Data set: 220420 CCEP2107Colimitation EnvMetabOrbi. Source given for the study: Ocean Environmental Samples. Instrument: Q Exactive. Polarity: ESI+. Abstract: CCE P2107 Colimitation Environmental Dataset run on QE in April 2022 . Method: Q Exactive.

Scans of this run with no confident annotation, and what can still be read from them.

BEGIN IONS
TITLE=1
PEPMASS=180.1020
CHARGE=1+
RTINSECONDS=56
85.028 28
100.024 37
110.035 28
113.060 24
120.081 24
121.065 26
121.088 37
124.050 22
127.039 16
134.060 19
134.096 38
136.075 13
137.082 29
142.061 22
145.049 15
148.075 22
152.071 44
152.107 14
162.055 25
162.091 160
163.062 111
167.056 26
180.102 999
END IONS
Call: C10H14NO2+; most likely C10H13NO2 as [M+H]+. No structure assigned.
Peaks: 85.028 = C4H5O2+; 113.060 = C6H9O2+; 120.081 = C8H10N+; 121.065 = C8H9O+; 121.088 = C8H11N+•; 134.060 = C8H8NO+; 134.096 = C9H12N+; 136.075 = C8H10NO+; 148.075 = C9H10NO+; 152.071 = C8H10NO2+; 152.107 = C9H14NO+; 162.091 = C10H12NO+; 180.102 = precursor
Candidates for C10H13NO2 [M+H]+, with the chance of each: fusaric acid, CCCCc1ccc(C(=O)O)nc1: 11%; CC(O)=C1CC(=O)C2=C1CCCN2: 7%; 2-ethyl-7-hydroxy-6,7-dihydro-5H-indolizin-3-one, CCC1=CC2=CC(O)CCN2C1=O: 4%; other: 78%

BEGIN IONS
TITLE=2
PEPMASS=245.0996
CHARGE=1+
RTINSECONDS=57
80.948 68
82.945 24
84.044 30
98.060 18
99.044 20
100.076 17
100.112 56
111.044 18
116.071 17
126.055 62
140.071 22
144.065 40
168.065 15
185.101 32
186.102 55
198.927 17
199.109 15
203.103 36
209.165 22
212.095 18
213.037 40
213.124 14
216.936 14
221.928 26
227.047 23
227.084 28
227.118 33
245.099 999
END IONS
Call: Ion formula probably C9H18NaO6+. This spectrum alone may not be enough to confirm it.

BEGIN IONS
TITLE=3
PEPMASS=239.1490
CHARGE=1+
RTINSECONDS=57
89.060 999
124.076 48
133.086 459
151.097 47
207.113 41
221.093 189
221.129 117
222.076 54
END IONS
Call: Formula candidates: C10H23O6+ (score 0.55, explains 44%). If right, neutral C10H22O6, [M+H]+. Assuming C10H23O6+: fragment formulas: 151.097 C6H15O4+, 133.086 C6H13O3+, 89.060 C4H9O2+. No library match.

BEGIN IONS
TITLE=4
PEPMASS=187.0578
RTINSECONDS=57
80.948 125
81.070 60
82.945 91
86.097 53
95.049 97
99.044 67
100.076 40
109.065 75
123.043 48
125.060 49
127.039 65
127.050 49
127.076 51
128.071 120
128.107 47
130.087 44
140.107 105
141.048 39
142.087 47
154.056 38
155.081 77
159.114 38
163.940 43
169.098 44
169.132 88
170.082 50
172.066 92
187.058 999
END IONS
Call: Mass differences fit CH2O2 + H2O to 123.043. Low-mass fragments fit 127.050 C5H7N2O2+. Formula: undetermined. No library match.

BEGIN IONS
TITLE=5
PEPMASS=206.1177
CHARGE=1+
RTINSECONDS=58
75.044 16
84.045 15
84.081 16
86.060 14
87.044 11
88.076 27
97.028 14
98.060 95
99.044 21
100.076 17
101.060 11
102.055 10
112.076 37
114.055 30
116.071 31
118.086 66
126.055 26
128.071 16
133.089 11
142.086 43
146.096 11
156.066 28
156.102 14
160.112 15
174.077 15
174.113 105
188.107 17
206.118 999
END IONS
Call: Ion formula C12H16NO2+; adduct and structure open.
Peaks: 75.044 = C3H7O2+; 84.045 = C4H6NO+; 84.081 = C5H10N+; 86.060 = C4H8NO+; 87.044 = C4H7O2+; 88.076 = C4H10NO+; 97.028 = C5H5O2+; 98.060 = C5H8NO+; 99.044 = C5H7O2+; 100.076 = C5H10NO+; 101.060 = C5H9O2+; 102.055 = C4H8NO2+; 112.076 = C6H10NO+; 114.055 = C5H8NO2+; 116.071 = C5H10NO2+; 118.086 = C5H12NO2+; 126.055 = C6H8NO2+; 128.071 = C6H10NO2+; 142.086 = C7H12NO2+; 146.096 = C10H12N+; 156.102 = C8H14NO2+; 160.112 = C11H14N+; 188.107 = C12H14NO+; 206.118 = precursor

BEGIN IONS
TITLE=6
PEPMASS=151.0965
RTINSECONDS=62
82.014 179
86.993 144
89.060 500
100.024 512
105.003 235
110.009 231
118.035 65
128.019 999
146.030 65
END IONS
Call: Ion formula C6H15O4+; adduct and structure open. Much of the strong signal is not assigned to this ion.

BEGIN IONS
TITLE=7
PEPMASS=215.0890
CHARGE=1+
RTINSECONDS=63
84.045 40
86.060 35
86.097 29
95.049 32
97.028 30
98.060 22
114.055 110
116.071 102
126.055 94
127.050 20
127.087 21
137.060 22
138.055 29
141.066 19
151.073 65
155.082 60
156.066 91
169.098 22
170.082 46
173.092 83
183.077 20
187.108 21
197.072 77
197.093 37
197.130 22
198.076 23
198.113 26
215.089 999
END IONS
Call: Mass differences fit CH2O2 + H2O to 151.073. Low-mass fragments fit 173.092 C7H13N2O3+, 170.082 C8H12NO3+, 156.066 C7H10NO3+, 155.082 C7H11N2O2+, 141.066 C6H9N2O2+, 138.055 C7H8NO2+, 98.060 C5H8NO+, 86.060 C4H8NO+, 84.045 C4H6NO+. Formula: undetermined. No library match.

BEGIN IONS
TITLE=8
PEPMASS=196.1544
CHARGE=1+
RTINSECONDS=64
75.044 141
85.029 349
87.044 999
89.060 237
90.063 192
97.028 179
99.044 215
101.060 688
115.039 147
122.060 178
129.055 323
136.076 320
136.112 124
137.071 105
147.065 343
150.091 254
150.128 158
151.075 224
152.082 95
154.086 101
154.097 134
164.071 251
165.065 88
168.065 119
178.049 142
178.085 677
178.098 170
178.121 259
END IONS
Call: Ion formula probably C8H22NO4+.
